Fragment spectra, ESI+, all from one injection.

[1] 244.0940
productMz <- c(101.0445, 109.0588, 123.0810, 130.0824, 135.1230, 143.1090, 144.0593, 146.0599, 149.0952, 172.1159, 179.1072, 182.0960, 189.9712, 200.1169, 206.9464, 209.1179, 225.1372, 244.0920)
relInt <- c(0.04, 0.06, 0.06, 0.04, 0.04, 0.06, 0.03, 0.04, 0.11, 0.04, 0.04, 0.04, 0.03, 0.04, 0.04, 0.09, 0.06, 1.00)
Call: Fragments with one fitting formula: 123.0810 C8H11O+. Eluted at 2.4 min.

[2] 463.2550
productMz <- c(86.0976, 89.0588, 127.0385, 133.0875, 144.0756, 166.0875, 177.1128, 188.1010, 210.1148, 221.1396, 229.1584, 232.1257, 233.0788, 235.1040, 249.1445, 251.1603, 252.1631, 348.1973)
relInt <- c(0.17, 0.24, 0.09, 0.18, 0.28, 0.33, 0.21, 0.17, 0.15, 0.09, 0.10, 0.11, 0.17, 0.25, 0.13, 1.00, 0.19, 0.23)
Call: Ion C23H35N4O6+, likely [M+H]+ of C23H34N4O6; structure open. This scan alone may not settle the call. Estimated probability 0.84. Eluted at 3.2 min.
Candidates for C23H34N4O6 [M+H]+, with the chance of each: 6% CCC(C)C(NC(=O)C(Cc1ccccc1)NC(=O)C(N)CO)C(=O)N1CCCC1C(=O)O (in silico); 5% CC(C)CC(NC(=O)C(Cc1ccccc1)NC(=O)C(N)CO)C(=O)N1CCCC1C(=O)O (in silico); 89% none of these
Assigned peaks: 251.1603 C10H23N2O5+; 249.1445 C10H21N2O5+; 235.1040 C7H15N4O5+; 232.1257 C18H16+•; 229.1584 C16H21O+; 210.1148 C14H14N2+•; 144.0756 C5H10N3O2+; 127.0385 C6H7O3+

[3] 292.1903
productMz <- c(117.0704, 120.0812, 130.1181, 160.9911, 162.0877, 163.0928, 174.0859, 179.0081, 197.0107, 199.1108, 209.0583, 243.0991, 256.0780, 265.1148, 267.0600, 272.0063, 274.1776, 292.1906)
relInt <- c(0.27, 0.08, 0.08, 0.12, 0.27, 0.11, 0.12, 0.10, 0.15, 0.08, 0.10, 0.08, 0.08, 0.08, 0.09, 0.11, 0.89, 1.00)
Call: Ion formula C17H26NO3+; adduct and structure open. Eluted at 3.2 min.

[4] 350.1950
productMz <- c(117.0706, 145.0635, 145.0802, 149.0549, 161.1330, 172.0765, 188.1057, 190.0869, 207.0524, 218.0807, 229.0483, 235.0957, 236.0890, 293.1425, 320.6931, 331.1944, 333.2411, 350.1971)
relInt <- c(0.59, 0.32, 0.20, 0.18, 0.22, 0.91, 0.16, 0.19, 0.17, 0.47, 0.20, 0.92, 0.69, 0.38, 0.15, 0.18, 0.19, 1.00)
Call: Fragments with one fitting formula: 161.1330 C12H17+, 117.0706 C9H9+. Eluted at 3.3 min.

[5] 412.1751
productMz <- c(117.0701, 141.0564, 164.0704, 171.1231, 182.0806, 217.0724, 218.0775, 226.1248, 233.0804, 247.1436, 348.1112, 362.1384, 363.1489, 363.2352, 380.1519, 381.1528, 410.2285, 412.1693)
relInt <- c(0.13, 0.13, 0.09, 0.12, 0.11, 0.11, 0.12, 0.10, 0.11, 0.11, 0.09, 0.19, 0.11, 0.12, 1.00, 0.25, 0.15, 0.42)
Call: Fragments with one fitting formula: 171.1231 C7H15N4O+, 117.0701 C9H9+. Eluted at 3.4 min.

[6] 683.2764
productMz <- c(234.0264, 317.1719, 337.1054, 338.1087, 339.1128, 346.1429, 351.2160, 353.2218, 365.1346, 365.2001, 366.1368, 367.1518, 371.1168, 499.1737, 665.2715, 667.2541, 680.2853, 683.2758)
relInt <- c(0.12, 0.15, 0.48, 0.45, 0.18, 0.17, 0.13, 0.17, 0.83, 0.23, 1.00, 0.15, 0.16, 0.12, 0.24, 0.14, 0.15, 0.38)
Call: Tentative formulas, best first: C30H43N4O14+ (score 0.11, explains 87%). Eluted at 3.7 min.

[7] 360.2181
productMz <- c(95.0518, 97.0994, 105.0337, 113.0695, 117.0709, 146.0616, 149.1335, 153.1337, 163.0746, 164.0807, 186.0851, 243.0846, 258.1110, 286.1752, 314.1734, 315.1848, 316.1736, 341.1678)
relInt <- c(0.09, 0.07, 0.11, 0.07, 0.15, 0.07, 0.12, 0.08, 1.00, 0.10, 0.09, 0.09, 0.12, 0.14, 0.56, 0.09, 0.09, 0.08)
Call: Tentative composition C21H30NO4+. This scan alone may not settle the call. Estimated probability 0.79. Eluted at 4.5 min.
Assigned peaks: 314.1734 C19H24NO3+ (loss of C2H6O); 258.1110 C15H16NO3+ (loss of C6H14O); 163.0746 C10H11O2+ (loss of C11H19NO2); 105.0337 C7H5O+

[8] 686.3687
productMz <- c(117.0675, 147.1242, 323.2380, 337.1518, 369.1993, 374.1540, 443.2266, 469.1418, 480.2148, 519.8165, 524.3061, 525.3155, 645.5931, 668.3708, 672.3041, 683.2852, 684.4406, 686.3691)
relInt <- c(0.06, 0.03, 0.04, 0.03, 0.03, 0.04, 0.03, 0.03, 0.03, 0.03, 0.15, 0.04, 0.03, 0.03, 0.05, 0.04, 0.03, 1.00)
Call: Fragments with one fitting formula: 147.1242 C5H15N4O+. Eluted at 4.9 min.

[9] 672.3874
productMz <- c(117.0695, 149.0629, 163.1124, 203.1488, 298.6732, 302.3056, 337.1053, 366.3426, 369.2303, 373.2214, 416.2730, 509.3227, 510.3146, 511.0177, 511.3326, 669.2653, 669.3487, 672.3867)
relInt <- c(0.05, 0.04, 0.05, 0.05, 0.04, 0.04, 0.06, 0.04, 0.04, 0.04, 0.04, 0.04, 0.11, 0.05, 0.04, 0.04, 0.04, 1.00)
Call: Fragments with one fitting formula: 163.1124 C11H15O+, 117.0695 C9H9+. Eluted at 5.5 min.

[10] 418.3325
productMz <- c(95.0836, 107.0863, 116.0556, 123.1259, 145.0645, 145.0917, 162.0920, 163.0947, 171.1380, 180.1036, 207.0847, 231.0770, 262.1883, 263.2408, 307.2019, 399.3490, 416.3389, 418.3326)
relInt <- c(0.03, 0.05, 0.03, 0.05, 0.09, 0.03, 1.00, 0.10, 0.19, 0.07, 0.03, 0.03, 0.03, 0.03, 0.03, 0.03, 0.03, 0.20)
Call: Tentative composition C26H44NO3+. The call may need more than this one scan. Estimated probability 0.53. Eluted at 7.3 min.
Assigned peaks: 418.3326 C26H44NO3+ (precursor); 171.1380 C10H19O2+; 162.0920 C10H12NO+; 145.0645 C10H9O+; 107.0863 C8H11+

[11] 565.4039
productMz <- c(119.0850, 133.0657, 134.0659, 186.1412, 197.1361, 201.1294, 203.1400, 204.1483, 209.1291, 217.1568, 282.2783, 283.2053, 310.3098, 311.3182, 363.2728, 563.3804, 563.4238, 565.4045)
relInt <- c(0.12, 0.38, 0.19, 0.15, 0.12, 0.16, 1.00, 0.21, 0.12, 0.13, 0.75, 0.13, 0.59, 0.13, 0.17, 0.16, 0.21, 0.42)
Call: Tentative composition C40H53O2+. Some main peaks are unassigned, so the spectrum may be mixed. Eluted at 8.8 min.

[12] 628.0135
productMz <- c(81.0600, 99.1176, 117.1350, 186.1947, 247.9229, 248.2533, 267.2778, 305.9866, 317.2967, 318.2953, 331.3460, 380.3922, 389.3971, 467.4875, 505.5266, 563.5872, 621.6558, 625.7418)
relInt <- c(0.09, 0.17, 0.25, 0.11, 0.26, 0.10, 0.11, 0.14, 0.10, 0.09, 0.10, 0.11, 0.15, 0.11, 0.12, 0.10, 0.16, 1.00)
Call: Fragments with one fitting formula: 99.1176 C7H15+. Eluted at 9.6 min.

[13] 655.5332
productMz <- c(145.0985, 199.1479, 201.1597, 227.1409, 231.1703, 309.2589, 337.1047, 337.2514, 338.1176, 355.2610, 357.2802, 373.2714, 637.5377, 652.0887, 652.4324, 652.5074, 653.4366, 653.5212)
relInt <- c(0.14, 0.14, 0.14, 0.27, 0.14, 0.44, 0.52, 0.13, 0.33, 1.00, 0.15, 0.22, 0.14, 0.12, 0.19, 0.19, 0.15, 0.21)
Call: Tentative composition C42H71O5+. This scan alone may not settle the call. Eluted at 9.9 min.

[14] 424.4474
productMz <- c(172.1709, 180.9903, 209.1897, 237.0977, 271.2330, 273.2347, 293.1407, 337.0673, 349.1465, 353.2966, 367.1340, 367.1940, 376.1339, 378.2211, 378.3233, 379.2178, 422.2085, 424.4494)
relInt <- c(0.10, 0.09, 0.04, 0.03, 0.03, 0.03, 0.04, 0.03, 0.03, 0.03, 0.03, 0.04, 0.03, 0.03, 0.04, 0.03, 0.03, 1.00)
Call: Tentative composition C28H58NO+. This scan alone may not settle the call. Eluted at 10.0 min.

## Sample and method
Sample origin: Homo sapiens
Mass spectrometer: maXis
Study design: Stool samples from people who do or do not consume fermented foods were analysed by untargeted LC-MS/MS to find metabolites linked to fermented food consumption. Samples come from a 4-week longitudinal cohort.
Run details: material: feces
Dataset: Danone fermentation study
